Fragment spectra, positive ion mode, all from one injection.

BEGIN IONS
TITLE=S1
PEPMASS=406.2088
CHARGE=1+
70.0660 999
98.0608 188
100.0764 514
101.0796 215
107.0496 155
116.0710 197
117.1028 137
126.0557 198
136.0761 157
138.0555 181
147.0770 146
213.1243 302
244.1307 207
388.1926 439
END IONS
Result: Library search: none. No formula scored well. By mass alone: 147.0770 C5H11N2O3+, 138.0555 C7H8NO2+, 136.0761 C8H10NO+, 126.0557 C6H8NO2+, 117.1028 C5H13N2O+, 116.0710 C5H10NO2+, 107.0496 C7H7O+, 100.0764 C5H10NO+, 98.0608 C5H8NO+. RT = 2.9 min

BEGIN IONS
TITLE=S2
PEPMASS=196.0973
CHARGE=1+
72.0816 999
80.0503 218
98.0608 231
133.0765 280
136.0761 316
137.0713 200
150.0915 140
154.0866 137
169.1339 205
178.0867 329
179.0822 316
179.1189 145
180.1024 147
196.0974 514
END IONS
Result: C10H14NO3+; most likely C10H13NO3 as [M+H]+. No structure assigned. RT = 2.9 min.
Peak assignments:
m/z 196.0974 C10H14NO3+ precursor
m/z 178.0867 C10H12NO2+ (loss of H2O)
m/z 154.0866 C8H12NO2+ (loss of C2H2O)
m/z 150.0915 C9H12NO+ (loss of CH2O2)
m/z 136.0761 C8H10NO+ (loss of C2H4O2)
m/z 98.0608 C5H8NO+ (loss of C5H6O2)
m/z 80.0503 C5H6N+
m/z 72.0816 C4H10N+

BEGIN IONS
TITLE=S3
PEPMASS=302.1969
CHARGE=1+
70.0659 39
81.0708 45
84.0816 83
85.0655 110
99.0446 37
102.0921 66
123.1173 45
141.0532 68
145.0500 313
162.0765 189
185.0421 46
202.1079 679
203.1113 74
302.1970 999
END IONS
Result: [M+H]+ of C15H27NO5, probably CC1(C)CC(O)CC(C)(C)N1CCOC(=O)CCC(=O)O. RT = 2.9 min.
Candidates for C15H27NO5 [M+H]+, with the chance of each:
CC1(C)CC(O)CC(C)(C)N1CCOC(=O)CCC(=O)O (71%)
not listed (29%)
Peak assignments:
m/z 302.1970 C15H28NO5+ precursor
m/z 202.1079 C9H16NO4+
m/z 162.0765 C6H12NO4+
m/z 145.0500 C6H9O4+
m/z 123.1173 C9H15+
m/z 102.0921 C5H12NO+
m/z 99.0446 C5H7O2+
m/z 85.0655 C5H9O+
m/z 84.0816 C5H10N+ tetrahydropyridinium (piperidine type)
m/z 81.0708 C6H9+
m/z 70.0659 C4H8N+

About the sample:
Sample origin: Cyrtopodium glutiniferum
Instrument: Q Exactive Plus
Preparation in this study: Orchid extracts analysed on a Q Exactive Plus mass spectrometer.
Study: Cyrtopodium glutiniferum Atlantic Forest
